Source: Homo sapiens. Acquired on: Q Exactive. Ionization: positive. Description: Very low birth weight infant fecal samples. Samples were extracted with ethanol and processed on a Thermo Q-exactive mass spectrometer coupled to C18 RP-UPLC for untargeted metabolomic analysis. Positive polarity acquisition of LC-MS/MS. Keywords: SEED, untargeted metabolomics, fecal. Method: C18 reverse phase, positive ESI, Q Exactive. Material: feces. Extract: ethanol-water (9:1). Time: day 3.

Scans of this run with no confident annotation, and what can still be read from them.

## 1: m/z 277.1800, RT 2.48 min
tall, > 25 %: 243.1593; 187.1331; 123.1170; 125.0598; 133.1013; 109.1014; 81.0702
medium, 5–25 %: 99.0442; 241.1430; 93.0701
Composition C17H25O3+; not identified further.
Annotated peaks: 81.0702: C6H9+ | 93.0701: C7H9+ | 99.0442: C5H7O2+ | 109.1014: C8H13+ | 123.1170: C9H15+ | 125.0598: C7H9O2+ | 133.1013: C10H13+ | 187.1331: C10H19O3+ (loss of C7H6)

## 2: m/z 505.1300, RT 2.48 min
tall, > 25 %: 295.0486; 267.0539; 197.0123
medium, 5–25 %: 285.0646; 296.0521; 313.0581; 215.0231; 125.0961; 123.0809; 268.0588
No annotation.

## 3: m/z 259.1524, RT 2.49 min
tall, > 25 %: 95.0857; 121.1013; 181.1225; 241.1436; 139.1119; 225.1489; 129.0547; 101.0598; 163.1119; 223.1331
Ion C13H23O5+, likely [M+H]+ of C13H22O5; structure open.
Annotated peaks: 95.0857: C7H11+ | 101.0598: C5H9O2+ | 121.1013: C9H13+ | 129.0547: C6H9O3+ | 139.1119: C9H15O+ | 163.1119: C11H15O+ (loss of C2H8O4) | 181.1225: C11H17O2+ (loss of C2H6O3) | 223.1331: C13H19O3+ (loss of 2 H2O) | 241.1436: C13H21O4+ (loss of H2O)
Chance of each structure for C13H22O5 [M+H]+: 0.09 10-(oxiran-2-ylmethoxy)-10-oxodecanoic acid, O=C(O)CCCCCCCCC(=O)OCC1CO1 | 0.03 O=C1CCCCCCCCC(=O)OCC(O)CO1 (in silico) | 0.88 other

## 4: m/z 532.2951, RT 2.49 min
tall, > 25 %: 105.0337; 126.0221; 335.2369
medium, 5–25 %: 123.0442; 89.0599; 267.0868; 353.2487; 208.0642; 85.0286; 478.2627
Best ion formula, uncertain: C26H46NO8S+.
Annotated peaks: 85.0286: C4H5O2+ | 89.0599: C4H9O2+ | 105.0337: C7H5O+ | 123.0442: C7H7O2+ | 126.0221: C2H8NO3S+ | 208.0642: C7H14NO4S+ | 267.0868: C13H15O6+ | 335.2369: C24H31O+ | 353.2487: C24H33O2+ | 478.2627: C26H40NO5S+ (loss of 3 H2O)
Chance of each structure for C26H45NO8S [M+H]+: 0.21 CC(CCC(=O)NCCS(=O)(=O)O)C1CCC2(O)C3C(O)CC4CC(O)CC(O)C4(C)C3CCC12C | 0.06 CCC12CCC(O)CC1C(O)C(O)C1C3CCC(C(C)CCC(=O)NCCS(=O)(=O)O)C3C(O)CC12 | 0.06 CC(CCC(=O)NCCS(=O)(=O)O)C1CCC2C3C(O)CC4C(O)C(O)CCC4(C)C3CC(O)C12C | 0.04 CC(CC(O)C(=O)NCCS(=O)(=O)O)C1CC(O)C2C3C(O)CC4CC(O)CCC4(C)C3CCC12C | 0.63 other

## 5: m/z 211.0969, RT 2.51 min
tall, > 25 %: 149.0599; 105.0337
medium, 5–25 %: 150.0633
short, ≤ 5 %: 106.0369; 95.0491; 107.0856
[M+H]+ of C11H14O4; a weak lead is 2-(2-Hydroxyethoxy)ethyl benzoate, O=C(OCCOCCO)c1ccccc1 or something close to it.
Annotated peaks: 105.0337: C7H5O+ | 149.0599: C9H9O2+ (loss of C2H6O2)
Chance of each structure for C11H14O4 [M+H]+: 0.44 2-(2-Hydroxyethoxy)ethyl benzoate, O=C(OCCOCCO)c1ccccc1 | 0.56 other

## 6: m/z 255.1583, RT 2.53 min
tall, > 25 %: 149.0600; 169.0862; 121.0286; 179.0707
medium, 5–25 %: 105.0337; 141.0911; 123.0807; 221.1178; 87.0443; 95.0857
Ion C14H23O4+, likely [M+H]+ of C14H22O4; structure open.
Annotated peaks: 87.0443: C4H7O2+ | 95.0857: C7H11+ | 105.0337: C7H5O+ | 121.0286: C7H5O2+ | 123.0807: C8H11O+ | 141.0911: C8H13O2+ | 169.0862: C9H13O3+ (loss of C5H10O) | 221.1178: C13H17O3+ (loss of CH6O)

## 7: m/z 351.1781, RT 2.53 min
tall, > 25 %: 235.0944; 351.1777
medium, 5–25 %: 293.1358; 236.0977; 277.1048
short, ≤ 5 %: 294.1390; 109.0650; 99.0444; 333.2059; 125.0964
Ion C17H28NaO6+, likely [M+Na]+ of C17H28O6; structure open.
Annotated peaks: 109.0650: C7H9O+ | 235.0944: C11H16NaO4+ | 277.1048: C13H18NaO5+ (loss of C4H10O) | 293.1358: C14H22NaO5+ (loss of C3H6O) | 351.1777: precursor

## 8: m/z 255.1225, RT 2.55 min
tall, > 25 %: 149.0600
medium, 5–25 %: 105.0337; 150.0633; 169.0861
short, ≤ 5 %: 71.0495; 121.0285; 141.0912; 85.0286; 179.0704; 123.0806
[M+H]+ of C13H18O5, probably 2-[2-(2-hydroxyethoxy)ethoxy]ethyl benzoate, O=C(OCCOCCOCCO)c1ccccc1.
Annotated peaks: 105.0337: C7H5O+ benzoyl | 149.0600: C9H9O2+ (*CCOC(=O)c1ccccc1) | 169.0861: C9H13O3+ (loss of C4H6O2)
Chance of each structure for C13H18O5 [M+H]+: 0.79 2-[2-(2-hydroxyethoxy)ethoxy]ethyl benzoate, O=C(OCCOCCOCCO)c1ccccc1 | 0.21 other
